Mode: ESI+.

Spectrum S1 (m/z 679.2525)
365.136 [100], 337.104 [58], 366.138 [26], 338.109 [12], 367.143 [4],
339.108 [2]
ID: Tentative formulas, best first: C40H39O10+ (score 0.19, explains 100%). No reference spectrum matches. Observed at 515 s.

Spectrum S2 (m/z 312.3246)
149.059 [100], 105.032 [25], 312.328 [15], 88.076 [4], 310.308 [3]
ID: Best ion formula, uncertain: C20H42NO+. A better scan would help confirm this. Some main peaks are unassigned, so the spectrum may be mixed. Observed at 534 s.

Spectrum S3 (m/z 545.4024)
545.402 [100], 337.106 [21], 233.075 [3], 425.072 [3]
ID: Best ion formula, uncertain: C28H58NaO8+. Another ion of the same compound would help confirm this. Observed at 480 s.

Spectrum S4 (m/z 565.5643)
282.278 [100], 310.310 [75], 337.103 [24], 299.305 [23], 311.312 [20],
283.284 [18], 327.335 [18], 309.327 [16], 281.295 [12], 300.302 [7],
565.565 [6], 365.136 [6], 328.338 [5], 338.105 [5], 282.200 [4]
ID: [M+H]+ of C36H72N2O2; probably N-[2-(hexadecanoylamino)ethyl]octadecanamide, CCCCCCCCCCCCCCCCCC(=O)NCCNC(=O)CCCCCCCCCCCCCCC or a near isomer. Likely class: Fatty Acyls. Observed at 553 s.
Possible structures for C36H72N2O2 [M+H]+ (probability): N-[2-(hexadecanoylamino)ethyl]octadecanamide, CCCCCCCCCCCCCCCCCC(=O)NCCNC(=O)CCCCCCCCCCCCCCC, p=73%; none of these, p=27%
Peak formulas, by exact mass: 565.565 = C36H73N2O2+ (precursor); 327.335 = C20H43N2O+; 310.310 = C20H40NO+; 309.327 = C20H41N2+; 299.305 = C18H39N2O+; 282.278 = C18H36NO+; 281.295 = C18H37N2+

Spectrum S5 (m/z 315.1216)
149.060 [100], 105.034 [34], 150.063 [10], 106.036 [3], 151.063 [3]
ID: [M+H]+ of C18H18O5, probably Diethylene glycol dibenzoate, O=C(OCCOCCOC(=O)c1ccccc1)c1ccccc1. A better scan would help confirm this. Observed at 523 s.
Possible structures for C18H18O5 [M+H]+ (probability): Diethylene glycol dibenzoate, O=C(OCCOCCOC(=O)c1ccccc1)c1ccccc1, p=81%; none of these, p=19%
Peak formulas, by exact mass: 149.060 = C9H9O2+; 105.034 = C7H5O+ benzoyl

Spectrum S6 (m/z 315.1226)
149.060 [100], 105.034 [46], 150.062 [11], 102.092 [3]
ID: [M+H]+ of C18H18O5; probably Diethylene glycol dibenzoate, O=C(OCCOCCOC(=O)c1ccccc1)c1ccccc1 or a near isomer. Observed at 561 s.
Possible structures for C18H18O5 [M+H]+ (probability): Diethylene glycol dibenzoate, O=C(OCCOCCOC(=O)c1ccccc1)c1ccccc1, p=42%; none of these, p=58%
Peak formulas, by exact mass: 149.060 = C9H9O2+; 105.034 = C7H5O+

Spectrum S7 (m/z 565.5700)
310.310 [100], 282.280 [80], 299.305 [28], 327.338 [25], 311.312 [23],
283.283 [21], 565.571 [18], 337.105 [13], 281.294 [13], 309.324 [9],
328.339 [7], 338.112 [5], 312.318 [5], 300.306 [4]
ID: [M+H]+ of C36H72N2O2; probably N-[2-(hexadecanoylamino)ethyl]octadecanamide, CCCCCCCCCCCCCCCCCC(=O)NCCNC(=O)CCCCCCCCCCCCCCC or a near isomer. Likely class: Fatty Acyls. Observed at 559 s.
Possible structures for C36H72N2O2 [M+H]+ (probability): N-[2-(hexadecanoylamino)ethyl]octadecanamide, CCCCCCCCCCCCCCCCCC(=O)NCCNC(=O)CCCCCCCCCCCCCCC, p=73%; none of these, p=27%
Peak formulas, by exact mass: 565.571 = C36H73N2O2+ (precursor); 327.338 = C20H43N2O+; 310.310 = C20H40NO+; 309.324 = C20H41N2+; 299.305 = C18H39N2O+; 282.280 = C18H36NO+; 281.294 = C18H37N2+

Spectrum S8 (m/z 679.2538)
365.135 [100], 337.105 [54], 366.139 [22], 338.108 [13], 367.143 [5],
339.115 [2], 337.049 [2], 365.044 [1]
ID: Tentative formulas, best first: C40H39O10+ (score 0.14, explains 100%). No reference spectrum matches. Observed at 582 s.

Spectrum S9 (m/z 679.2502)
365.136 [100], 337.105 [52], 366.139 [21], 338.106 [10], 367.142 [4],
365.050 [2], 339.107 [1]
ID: Tentative formulas, best first: C40H39O10+ (score 0.09, explains 100%); C29H43O18+ (score 0.09, explains 100%). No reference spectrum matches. Observed at 547 s.

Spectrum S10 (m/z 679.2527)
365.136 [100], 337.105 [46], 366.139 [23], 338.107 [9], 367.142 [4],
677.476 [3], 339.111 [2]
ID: Tentative formulas, best first: C40H39O10+ (score 0.12, explains 94%). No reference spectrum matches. Observed at 481 s.

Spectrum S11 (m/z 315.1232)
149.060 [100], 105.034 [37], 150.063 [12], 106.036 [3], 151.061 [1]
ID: [M+H]+ of C18H18O5; probably Diethylene glycol dibenzoate, O=C(OCCOCCOC(=O)c1ccccc1)c1ccccc1 or a near isomer. Observed at 491 s.
Possible structures for C18H18O5 [M+H]+ (probability): Diethylene glycol dibenzoate, O=C(OCCOCCOC(=O)c1ccccc1)c1ccccc1, p=42%; none of these, p=58%
Peak formulas, by exact mass: 149.060 = C9H9O2+; 105.034 = C7H5O+

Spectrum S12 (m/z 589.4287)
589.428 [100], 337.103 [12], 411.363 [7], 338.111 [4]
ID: Ion formula C30H62NaO9+; adduct and structure open. Another ion of the same compound would help confirm this. Observed at 480 s.

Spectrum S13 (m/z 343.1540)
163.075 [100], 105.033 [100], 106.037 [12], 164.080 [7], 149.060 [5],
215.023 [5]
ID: Tentatively Di(propylene glycol) dibenzoate, CC(COCC(C)OC(=O)c1ccccc1)OC(=O)c1ccccc1 (C20H22O5, [M+H]+). Likely class: Benzene and substituted derivatives. Observed at 460 s.
Possible structures for C20H22O5 [M+H]+ (probability): Di(propylene glycol) dibenzoate, CC(COCC(C)OC(=O)c1ccccc1)OC(=O)c1ccccc1, p=61%; 2-(2-benzoyloxypropoxy)propyl benzoate, CC(COC(=O)c1ccccc1)OCC(C)OC(=O)c1ccccc1, p=11%; 3-(3-benzoyloxypropoxy)propyl benzoate, O=C(OCCCOCCCOC(=O)c1ccccc1)c1ccccc1, p=10%; 2-(1-benzoyloxypropan-2-yloxy)propyl benzoate, CC(COC(=O)c1ccccc1)OC(C)COC(=O)c1ccccc1, p=9%; none of these, p=9%
Peak formulas, by exact mass: 163.075 = C10H11O2+; 149.060 = C9H9O2+; 105.033 = C7H5O+

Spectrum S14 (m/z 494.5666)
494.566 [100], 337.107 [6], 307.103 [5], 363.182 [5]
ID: Ion formula C34H72N+; adduct and structure open. A better scan would help confirm this. Observed at 493 s.

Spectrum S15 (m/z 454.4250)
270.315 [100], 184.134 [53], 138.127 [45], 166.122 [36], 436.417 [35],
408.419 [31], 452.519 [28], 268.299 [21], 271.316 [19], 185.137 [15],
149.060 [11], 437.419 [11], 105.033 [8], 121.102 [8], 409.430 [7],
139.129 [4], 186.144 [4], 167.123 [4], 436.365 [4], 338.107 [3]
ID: [M+H]+ of C28H55NO3; a weak lead is 10-(octadecylamino)-10-oxodecanoic acid, CCCCCCCCCCCCCCCCCCNC(=O)CCCCCCCCC(=O)O or something close to it. Likely class: Fatty Acyls. Observed at 553 s.
Possible structures for C28H55NO3 [M+H]+ (probability): 10-(octadecylamino)-10-oxodecanoic acid, CCCCCCCCCCCCCCCCCCNC(=O)CCCCCCCCC(=O)O, p=67%; none of these, p=33%
Peak formulas, by exact mass: 436.417 = C28H54NO2+; 408.419 = C27H54NO+; 270.315 = C18H40N+; 268.299 = C18H38N+; 184.134 = C10H18NO2+; 166.122 = C10H16NO+; 138.127 = C9H16N+; 121.102 = C9H13+; 105.033 = C7H5O+

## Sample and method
Instrument: maXis
Method: C18 RP-UPLC maXis Impact positive mode
Run type: blank
